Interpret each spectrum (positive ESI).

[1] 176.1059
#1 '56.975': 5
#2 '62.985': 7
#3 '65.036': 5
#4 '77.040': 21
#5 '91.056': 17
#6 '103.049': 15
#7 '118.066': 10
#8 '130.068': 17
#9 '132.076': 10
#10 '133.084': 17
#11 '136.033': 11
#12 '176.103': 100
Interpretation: Low-mass fragments fit 118.066 C8H8N+. No confident formula. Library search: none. Eluted at 8.4 min.

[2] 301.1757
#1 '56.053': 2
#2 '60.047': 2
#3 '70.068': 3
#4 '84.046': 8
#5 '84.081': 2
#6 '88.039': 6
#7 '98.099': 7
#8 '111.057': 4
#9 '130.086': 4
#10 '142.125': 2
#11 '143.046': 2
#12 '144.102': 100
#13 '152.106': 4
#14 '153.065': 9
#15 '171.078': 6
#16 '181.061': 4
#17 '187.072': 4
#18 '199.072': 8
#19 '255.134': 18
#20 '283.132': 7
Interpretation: Ion formula probably C14H25N2O5+. (p = 0.80). Eluted at 8.4 min.
Peaks: 88.039 C3H6NO2+ | 130.086 C6H12NO2+ | 144.102 C7H14NO2+ | 171.078 C7H11N2O3+ | 199.072 C8H11N2O4+ | 255.134 C12H19N2O4+ loss of C2H6O

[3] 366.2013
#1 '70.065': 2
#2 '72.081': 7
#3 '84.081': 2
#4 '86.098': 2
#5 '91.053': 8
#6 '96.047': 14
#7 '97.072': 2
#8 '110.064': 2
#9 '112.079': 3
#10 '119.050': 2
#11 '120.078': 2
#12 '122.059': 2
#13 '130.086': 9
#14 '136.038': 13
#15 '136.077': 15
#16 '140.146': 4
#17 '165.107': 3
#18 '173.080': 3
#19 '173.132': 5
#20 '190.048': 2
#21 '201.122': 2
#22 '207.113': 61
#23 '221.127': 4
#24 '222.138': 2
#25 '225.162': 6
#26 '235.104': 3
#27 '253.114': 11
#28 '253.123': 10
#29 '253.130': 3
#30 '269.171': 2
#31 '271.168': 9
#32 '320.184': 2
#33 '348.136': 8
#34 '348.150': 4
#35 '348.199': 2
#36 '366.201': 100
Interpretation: C18H28N3O5+; most likely C18H27N3O5 as [M+H]+. No structure assigned. A better scan would help confirm this. (p = 0.91). Eluted at 8.4 min.
Ranked candidates for C18H27N3O5 [M+H]+: 0.47 Thr-Val-Phe, CC(C)C(NC(=O)C(N)C(C)O)C(=O)NC(Cc1ccccc1)C(=O)O | 0.53 something else
Peaks: 72.081 C4H10N+ | 91.053 C7H7+ | 130.086 C6H12NO2+ | 173.132 C13H17+ | 207.113 C11H15N2O2+ | 253.123 C17H17O2+ | 366.201 C18H28N3O5+ (precursor)

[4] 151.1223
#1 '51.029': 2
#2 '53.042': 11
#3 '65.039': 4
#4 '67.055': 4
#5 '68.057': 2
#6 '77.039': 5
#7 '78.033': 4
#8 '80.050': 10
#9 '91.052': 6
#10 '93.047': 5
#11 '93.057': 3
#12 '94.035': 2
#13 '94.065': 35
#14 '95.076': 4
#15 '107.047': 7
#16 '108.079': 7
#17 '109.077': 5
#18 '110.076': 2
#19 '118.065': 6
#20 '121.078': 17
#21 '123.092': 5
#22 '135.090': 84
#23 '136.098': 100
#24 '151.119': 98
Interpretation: Low-mass fragments fit 136.098 C5H14NO3+, 80.050 C5H6N+, 77.039 C6H5+. No confident formula. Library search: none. Eluted at 8.4 min.

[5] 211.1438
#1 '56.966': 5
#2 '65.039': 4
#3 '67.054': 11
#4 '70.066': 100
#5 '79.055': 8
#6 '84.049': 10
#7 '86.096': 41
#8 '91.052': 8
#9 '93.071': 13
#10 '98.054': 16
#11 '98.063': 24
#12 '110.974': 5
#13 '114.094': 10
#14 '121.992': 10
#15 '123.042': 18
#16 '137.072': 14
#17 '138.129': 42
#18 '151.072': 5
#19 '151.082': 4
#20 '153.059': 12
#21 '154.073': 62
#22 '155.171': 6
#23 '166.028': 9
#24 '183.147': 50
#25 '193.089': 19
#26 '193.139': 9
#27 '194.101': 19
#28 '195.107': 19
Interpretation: Low-mass fragments fit 138.129 C9H16N+, 93.071 C7H9+, 86.096 C5H12N+, 79.055 C6H7+, 70.066 C4H8N+. Commonly read as 86.096 (leucine or isoleucine immonium), 70.066 (proline immonium), though other structures fit. No confident formula. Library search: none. Eluted at 8.5 min.

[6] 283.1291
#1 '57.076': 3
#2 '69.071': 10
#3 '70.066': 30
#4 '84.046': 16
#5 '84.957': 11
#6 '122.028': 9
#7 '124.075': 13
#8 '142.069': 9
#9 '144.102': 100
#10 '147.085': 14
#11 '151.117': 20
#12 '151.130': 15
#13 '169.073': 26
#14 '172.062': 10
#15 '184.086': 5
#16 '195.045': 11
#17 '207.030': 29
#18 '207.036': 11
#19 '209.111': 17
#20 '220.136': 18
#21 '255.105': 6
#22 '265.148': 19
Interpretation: Low-mass fragments fit 70.066 C4H8N+. Commonly read as 70.066 (proline immonium), though other structures fit. Candidate ion formulas, none certain: C13H19N2O5+, score 0.09. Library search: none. Eluted at 8.5 min.

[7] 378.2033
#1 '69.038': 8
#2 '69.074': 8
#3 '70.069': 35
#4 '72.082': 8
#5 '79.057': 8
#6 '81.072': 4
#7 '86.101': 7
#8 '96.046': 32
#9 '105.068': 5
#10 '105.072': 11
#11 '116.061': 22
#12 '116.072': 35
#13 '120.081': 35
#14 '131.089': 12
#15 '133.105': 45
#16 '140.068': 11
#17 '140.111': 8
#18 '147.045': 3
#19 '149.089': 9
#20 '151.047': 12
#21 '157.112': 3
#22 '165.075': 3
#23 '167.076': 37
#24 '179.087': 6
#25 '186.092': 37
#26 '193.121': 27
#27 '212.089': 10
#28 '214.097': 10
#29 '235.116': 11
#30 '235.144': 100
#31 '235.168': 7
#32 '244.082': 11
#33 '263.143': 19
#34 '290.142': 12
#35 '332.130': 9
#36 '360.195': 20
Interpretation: Precursor loses H2O to 360.195. Low-mass fragments fit 120.081 C8H10N+, 116.072 C5H10NO2+, 96.046 C5H6NO+, 72.082 C4H10N+. Commonly read as 120.081 (phenylalanine immonium), though other structures fit. Candidate ion formulas, none certain: C16H32N3O5S+, score 0.10. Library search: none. Eluted at 8.5 min.

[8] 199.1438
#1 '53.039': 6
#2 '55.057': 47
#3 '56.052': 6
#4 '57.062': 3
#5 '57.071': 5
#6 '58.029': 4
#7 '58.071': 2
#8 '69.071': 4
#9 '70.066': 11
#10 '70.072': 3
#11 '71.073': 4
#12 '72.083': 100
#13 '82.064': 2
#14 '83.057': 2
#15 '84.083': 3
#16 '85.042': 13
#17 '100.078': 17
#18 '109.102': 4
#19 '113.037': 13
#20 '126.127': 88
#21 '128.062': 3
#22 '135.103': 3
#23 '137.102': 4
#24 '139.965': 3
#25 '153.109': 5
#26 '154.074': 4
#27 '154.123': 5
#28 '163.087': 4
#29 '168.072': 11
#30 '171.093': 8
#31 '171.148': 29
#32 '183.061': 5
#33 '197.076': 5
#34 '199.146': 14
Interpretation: Low-mass fragments fit 126.127 C8H16N+, 70.066 C4H8N+, 53.039 C4H5+. No confident formula. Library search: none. Eluted at 8.5 min.

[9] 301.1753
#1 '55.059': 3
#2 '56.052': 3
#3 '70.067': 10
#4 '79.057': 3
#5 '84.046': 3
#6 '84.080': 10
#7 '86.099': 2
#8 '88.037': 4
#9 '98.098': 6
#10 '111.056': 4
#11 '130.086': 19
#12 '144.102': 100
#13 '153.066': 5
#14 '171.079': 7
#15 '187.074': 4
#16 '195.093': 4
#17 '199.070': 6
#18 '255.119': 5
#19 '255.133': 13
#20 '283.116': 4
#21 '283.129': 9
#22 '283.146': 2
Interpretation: Ion formula probably C14H25N2O5+. The call may need more than this one scan. (p = 0.55). Eluted at 8.5 min.
Peaks: 84.080 C5H10N+ | 98.098 C6H12N+ | 130.086 C6H12NO2+ | 144.102 C7H14NO2+ | 153.066 C7H9N2O2+ | 255.133 C12H19N2O4+ loss of C2H6O

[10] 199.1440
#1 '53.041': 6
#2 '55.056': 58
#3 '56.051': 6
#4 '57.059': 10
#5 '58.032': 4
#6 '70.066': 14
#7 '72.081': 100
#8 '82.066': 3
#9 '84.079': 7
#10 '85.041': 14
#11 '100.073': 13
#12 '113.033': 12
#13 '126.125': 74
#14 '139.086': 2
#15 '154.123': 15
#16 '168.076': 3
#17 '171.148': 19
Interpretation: Precursor loses CH3NO to 154.123. Low-mass fragments fit 85.041 C3H5N2O+, 72.081 C4H10N+, 70.066 C4H8N+. No confident formula. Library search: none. Eluted at 8.5 min.

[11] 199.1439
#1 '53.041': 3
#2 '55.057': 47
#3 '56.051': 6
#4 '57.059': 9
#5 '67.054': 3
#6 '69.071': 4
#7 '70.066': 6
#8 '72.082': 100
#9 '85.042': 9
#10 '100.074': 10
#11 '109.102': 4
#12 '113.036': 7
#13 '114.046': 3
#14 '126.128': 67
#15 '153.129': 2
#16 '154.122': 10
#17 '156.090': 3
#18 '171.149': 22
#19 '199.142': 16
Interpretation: Ion formula probably C10H19N2O2+. Possibly formed in the source. Some main peaks are unassigned, so the spectrum may be mixed. Eluted at 8.5 min.

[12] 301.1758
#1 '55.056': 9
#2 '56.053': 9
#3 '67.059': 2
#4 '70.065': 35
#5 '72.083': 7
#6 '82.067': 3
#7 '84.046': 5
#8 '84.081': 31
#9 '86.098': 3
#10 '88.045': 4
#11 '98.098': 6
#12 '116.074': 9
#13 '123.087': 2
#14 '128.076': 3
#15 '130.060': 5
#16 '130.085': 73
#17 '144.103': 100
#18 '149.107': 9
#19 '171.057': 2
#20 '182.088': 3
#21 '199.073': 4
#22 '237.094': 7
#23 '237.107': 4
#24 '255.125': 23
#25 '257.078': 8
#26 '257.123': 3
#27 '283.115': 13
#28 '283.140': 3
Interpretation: Ion formula probably C14H25N2O5+. A better scan would help confirm this. (p = 0.78). Eluted at 8.5 min.
Peaks: 70.065 C4H8N+ | 84.081 C5H10N+ | 98.098 C6H12N+ | 144.103 C7H14NO2+ | 149.107 C9H13N2+

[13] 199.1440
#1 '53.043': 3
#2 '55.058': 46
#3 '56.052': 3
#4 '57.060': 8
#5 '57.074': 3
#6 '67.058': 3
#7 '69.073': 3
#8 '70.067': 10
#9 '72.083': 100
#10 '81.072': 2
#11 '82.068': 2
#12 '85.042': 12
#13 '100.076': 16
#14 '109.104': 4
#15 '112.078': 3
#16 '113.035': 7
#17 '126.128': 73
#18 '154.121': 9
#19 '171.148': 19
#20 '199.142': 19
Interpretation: Low-mass fragments fit 126.128 C8H16N+, 100.076 C5H10NO+. No confident formula. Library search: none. Eluted at 8.5 min.

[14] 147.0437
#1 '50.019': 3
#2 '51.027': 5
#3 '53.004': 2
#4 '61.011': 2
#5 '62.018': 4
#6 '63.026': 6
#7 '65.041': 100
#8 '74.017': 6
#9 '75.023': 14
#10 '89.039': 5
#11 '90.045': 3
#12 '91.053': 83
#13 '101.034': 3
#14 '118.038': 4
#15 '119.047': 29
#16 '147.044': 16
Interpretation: The ion is C9H7O2+. A better scan would help confirm this. Eluted at 8.6 min.

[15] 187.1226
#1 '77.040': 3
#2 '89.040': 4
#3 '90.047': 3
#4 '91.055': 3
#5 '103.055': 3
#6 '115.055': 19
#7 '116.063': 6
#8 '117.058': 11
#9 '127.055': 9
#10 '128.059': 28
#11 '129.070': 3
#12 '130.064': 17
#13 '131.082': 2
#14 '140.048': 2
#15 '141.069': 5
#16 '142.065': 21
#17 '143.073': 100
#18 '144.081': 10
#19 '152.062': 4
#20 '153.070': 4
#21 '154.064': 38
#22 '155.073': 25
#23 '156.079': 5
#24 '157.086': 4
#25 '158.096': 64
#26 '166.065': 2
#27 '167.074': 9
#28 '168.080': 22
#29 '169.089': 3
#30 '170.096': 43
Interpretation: [M+H]+ of C12H14N2; best candidate, uncertain: Tetrahydroharman, CC1NCCc2c1[nH]c1ccccc21. (p = 0.62). Eluted at 8.6 min.
Ranked candidates for C12H14N2 [M+H]+: 0.62 Tetrahydroharman, CC1NCCc2c1[nH]c1ccccc21 | 0.06 1-methyl-2,3,4,5-tetrahydro-1H-pyrido[4,3-b]indole, CC1NCCc2[nH]c3ccccc3c21 | 0.32 something else
Peaks: 115.055 C9H7+ loss of C3H8N2 | 117.058 C8H7N+• | 127.055 C10H7+ loss of C2H8N2 | 130.064 C9H8N+ loss of C3H7N | 141.069 C11H9+ loss of CH6N2 | 142.065 C10H8N+ loss of C2H7N | 143.073 C10H9N+• | 144.081 C10H10N+ loss of C2H5N | 155.073 C11H9N+• | 158.096 C11H12N+ loss of CH3N | 170.096 C12H12N+ loss of NH3

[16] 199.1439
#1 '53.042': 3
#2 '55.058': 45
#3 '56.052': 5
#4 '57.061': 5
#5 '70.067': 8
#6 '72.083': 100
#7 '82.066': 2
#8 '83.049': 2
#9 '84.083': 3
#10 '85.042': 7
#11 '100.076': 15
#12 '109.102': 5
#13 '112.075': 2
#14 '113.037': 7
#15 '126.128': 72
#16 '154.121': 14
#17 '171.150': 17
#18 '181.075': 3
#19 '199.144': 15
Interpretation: Ion formula probably C10H19N2O2+. Possibly formed in the source. Some main peaks are unassigned, so the spectrum may be mixed. Eluted at 8.6 min.

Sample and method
Source given for the study: vinegar
Instrument: Agilent 5977B,  TripleTOF5600
Material: commercial vinegar
Title: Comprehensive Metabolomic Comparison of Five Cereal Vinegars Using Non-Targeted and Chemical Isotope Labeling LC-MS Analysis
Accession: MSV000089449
